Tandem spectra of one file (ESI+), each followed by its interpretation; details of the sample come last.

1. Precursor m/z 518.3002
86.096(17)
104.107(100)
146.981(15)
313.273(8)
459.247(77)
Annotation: Fragments with one fitting formula: 104.107 C5H14NO+, 86.096 C5H12N+. Possible markers: 104.107 (choline), 86.096 (leucine or isoleucine immonium). No confident formula. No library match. The spectrum may be mixed. Retention 6.6 min. Energy setting: 27.5.

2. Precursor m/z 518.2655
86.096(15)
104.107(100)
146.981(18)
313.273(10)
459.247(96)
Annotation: Fragments with one fitting formula: 104.107 C5H14NO+, 86.096 C5H12N+. Possible markers: 104.107 (choline), 86.096 (leucine or isoleucine immonium). No confident formula. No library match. The spectrum may be mixed. Retention 6.5 min. Energy setting: 27.5.

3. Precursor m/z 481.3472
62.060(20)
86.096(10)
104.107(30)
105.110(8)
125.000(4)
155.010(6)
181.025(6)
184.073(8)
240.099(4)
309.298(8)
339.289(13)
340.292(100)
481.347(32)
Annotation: Composition C24H51NO6P+; not identified further. What was isolated is the M+1 isotope of that ion. The spectrum may be mixed. Retention 6.5 min. Energy setting: 27.5.

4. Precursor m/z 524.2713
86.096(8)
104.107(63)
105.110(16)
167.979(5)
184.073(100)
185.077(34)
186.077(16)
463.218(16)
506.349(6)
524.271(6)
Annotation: Fragments with one fitting formula: 104.107 C5H14NO+, 86.096 C5H12N+. Possible markers: 104.107 (choline). No confident formula. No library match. The spectrum may be mixed. Retention 6.6 min. Energy setting: 27.5.

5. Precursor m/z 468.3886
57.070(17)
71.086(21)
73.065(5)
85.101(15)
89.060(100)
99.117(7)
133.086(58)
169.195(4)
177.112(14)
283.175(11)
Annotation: Tentatively Hexaethylene glycol monododecyl ether, CCCCCCCCCCCCOCCOCCOCCOCCOCCOCCO or a related isomer (C24H50O7, [M+NH4]+). Likely class: Organooxygen compounds. Estimated probability 0.57. Retention 6.5 min. Energy setting: 27.5.
Candidates for C24H50O7 [M+NH4]+, with the chance of each: Hexaethylene glycol monododecyl ether, CCCCCCCCCCCCOCCOCCOCCOCCOCCOCCO, p=57%; not listed, p=43%
Assigned peaks: 283.175 = C12H27O7+; 169.195 = C12H25+; 99.117 = C7H15+; 85.101 = C6H13+; 73.065 = C4H9O+; 71.086 = C5H11+; 57.070 = C4H9+

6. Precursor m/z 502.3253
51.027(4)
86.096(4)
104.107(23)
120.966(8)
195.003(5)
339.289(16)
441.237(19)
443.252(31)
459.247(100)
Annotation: Composition C24H50NNaO6P+; not identified further. Much of the strong signal is not assigned to this ion. The spectrum may be mixed. Retention 6.6 min. Energy setting: 27.5.

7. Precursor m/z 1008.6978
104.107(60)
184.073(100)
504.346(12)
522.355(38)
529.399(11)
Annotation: Probably LPC 16:0, C24H50NO7P, as [2M+NH4]+. Another ion of the same compound would help confirm this. Estimated probability 0.82. Retention 6.5 min. Energy setting: 27.5.
Assigned peaks: 104.107 = C5H14NO+

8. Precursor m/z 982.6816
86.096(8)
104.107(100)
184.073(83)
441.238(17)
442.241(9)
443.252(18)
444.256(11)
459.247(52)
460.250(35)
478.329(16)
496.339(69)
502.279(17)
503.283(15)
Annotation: Fragments with one fitting formula: 104.107 C5H14NO+, 86.096 C5H12N+. Possible markers: 104.107 (choline). No confident formula. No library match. Retention 6.6 min. Energy setting: 27.5.

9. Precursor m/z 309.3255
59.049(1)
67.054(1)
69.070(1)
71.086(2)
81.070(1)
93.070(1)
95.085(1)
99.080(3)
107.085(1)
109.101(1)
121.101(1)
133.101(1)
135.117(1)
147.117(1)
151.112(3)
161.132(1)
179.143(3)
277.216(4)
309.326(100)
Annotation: Fragments with one fitting formula: 109.101 C8H13+, 107.085 C8H11+, 99.080 C6H11O+, 95.085 C7H11+, 93.070 C7H9+, 81.070 C6H9+, 71.086 C5H11+, 69.070 C5H9+, 67.054 C5H7+, 59.049 C3H7O+. No confident formula. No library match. Retention 6.5 min. Energy setting: 27.5.

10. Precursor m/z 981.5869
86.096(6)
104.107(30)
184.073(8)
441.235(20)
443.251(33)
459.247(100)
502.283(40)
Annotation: Fragments with one fitting formula: 104.107 C5H14NO+, 86.096 C5H12N+. Possible markers: 104.107 (choline). No confident formula. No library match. Retention 6.6 min. Energy setting: 27.5.

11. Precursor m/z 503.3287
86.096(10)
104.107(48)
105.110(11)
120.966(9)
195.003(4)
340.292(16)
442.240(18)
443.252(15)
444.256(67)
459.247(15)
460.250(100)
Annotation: Composition C24H50NNaO6P+; not identified further. What was isolated is the M+1 isotope of that ion. The spectrum may be mixed. Retention 6.6 min. Energy setting: 27.5.

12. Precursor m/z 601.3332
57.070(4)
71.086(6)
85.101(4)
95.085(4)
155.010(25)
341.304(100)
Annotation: Probably LPI 18:0, C27H53O12P, as [M+H]+. Estimated probability 0.75. Retention 6.6 min. Energy setting: 27.5.
Assigned peaks: 341.304 = C21H41O3+; 155.010 = C3H8O5P+; 95.085 = C7H11+; 85.101 = C6H13+; 71.086 = C5H11+; 57.070 = C4H9+

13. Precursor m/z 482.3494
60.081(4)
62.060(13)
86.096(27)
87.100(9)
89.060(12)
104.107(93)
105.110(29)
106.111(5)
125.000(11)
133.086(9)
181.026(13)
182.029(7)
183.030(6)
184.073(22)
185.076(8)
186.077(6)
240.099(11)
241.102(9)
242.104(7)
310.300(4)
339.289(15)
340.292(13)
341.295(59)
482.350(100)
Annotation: Fragments with one fitting formula: 133.086 C6H13O3+, 104.107 C5H14NO+, 89.060 C4H9O2+, 86.096 C5H12N+, 62.060 C2H8NO+. Possible markers: 104.107 (choline). No confident formula. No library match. The spectrum may be mixed. Retention 6.6 min. Energy setting: 27.5.

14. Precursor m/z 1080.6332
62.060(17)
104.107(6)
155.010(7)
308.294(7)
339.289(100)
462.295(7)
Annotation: Fragments with one fitting formula: 104.107 C5H14NO+, 62.060 C2H8NO+. No confident formula. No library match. Retention 6.6 min. Energy setting: 27.5.

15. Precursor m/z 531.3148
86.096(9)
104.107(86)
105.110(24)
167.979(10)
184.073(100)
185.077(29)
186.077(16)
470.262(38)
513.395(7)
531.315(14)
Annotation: Fragments with one fitting formula: 104.107 C5H14NO+, 86.096 C5H12N+. Possible markers: 104.107 (choline). No confident formula. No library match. The spectrum may be mixed. Retention 6.6 min. Energy setting: 27.5.

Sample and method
Instrument: Thermo Q Exactive Orbitrap
Method: positive mode
Run type: pooled QC
Sample: chromatography: Reversed phase; Imtakt Cadenza CD-C18 (150 x 2.1mm, 3um); genotype: WT; treatment: Control Diet
Dataset: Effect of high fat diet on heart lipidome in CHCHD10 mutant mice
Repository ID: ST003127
